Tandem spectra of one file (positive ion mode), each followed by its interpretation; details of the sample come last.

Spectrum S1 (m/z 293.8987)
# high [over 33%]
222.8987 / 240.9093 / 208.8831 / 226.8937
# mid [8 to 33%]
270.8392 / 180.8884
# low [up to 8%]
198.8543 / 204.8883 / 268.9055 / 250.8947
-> Likely inorganic or metal-containing ion. Confidence 0.80. Retention time: 0.2 min.

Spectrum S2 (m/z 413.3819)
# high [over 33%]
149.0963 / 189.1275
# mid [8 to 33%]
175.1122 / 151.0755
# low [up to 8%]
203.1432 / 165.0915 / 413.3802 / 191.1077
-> Candidate ion formulas, none certain: C26H53OS+ (72% of fragment height). Retention time: 8.4 min.

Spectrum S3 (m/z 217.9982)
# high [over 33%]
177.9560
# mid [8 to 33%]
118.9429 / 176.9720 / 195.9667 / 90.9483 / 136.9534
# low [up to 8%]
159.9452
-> Likely inorganic or metal-containing ion. Confidence 0.80. Retention time: 0.2 min.

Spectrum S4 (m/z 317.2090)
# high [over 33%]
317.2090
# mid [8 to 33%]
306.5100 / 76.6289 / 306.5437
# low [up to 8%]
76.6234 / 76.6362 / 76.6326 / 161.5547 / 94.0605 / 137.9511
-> Composition C18H30NaO3+; not identified further. This ion alone may not settle the call. Retention time: 7.9 min.

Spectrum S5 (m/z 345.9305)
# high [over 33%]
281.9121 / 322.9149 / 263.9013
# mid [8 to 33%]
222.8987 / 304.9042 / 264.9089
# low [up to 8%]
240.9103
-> Likely inorganic or metal-containing ion. Confidence 0.80. Retention time: 0.1 min.

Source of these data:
Sample origin: Mus musculus
Acquired on: Q Exactive
Sample metadata: health: healthy; method: C18 reverse phase, positive ESI, Q Exactive; time: day 12; material: feces; extract: methanol-water (4:1); treatment: iron-enriched diet (0.6% Fe)
Data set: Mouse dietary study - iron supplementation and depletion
Tags: Dietary study, iron, metals
